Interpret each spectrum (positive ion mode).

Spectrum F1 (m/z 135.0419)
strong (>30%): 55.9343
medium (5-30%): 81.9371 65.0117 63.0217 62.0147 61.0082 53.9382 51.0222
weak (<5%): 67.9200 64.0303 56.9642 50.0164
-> Ion formula probably C8H7O2+. Much of the strong signal is not assigned to this ion. RT 0.8 min.

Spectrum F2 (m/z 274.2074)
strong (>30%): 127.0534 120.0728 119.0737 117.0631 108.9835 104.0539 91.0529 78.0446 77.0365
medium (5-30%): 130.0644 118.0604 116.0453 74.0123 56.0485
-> By mass alone: 56.0485 C3H6N+. Formula: undetermined. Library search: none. RT 1.6 min.

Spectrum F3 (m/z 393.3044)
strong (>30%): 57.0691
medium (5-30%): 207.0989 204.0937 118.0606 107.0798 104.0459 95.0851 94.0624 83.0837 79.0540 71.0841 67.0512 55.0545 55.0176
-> Ion formula probably C21H42N2NaO3+. Another ion of the same compound would help confirm this. RT 2.3 min.

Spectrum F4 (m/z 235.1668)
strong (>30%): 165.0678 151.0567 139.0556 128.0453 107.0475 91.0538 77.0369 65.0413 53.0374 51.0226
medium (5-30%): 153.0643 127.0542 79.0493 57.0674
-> Ion formula probably C15H23O2+. Much of the strong signal is not assigned to this ion. RT 2.4 min.

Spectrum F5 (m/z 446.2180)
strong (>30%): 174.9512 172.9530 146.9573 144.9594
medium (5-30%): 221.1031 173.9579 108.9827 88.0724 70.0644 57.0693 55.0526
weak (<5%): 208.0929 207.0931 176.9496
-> By mass alone: 70.0644 C4H8N+, 57.0693 C4H9+, 55.0526 C4H7+. Formula: undetermined. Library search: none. RT 2.6 min.

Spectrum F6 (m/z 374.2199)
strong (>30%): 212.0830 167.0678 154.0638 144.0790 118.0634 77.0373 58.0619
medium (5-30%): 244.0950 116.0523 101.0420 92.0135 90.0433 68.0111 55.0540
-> Likely formula C24H27N3O ([M+H]+, ion C24H28N3O+). This scan alone may not settle the call. RT 2.8 min.

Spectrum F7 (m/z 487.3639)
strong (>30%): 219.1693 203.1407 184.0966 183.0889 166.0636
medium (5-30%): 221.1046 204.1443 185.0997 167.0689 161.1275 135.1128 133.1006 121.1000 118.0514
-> Ion formula probably C33H47N2O+. This scan alone may not settle the call. Much of the strong signal is not assigned to this ion. RT 2.9 min.

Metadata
Species: Antarctic bacteria
Acquired on: Agilent QTOF
Medium: ES
Treatment: sodium nitroprusside (SNP)
Data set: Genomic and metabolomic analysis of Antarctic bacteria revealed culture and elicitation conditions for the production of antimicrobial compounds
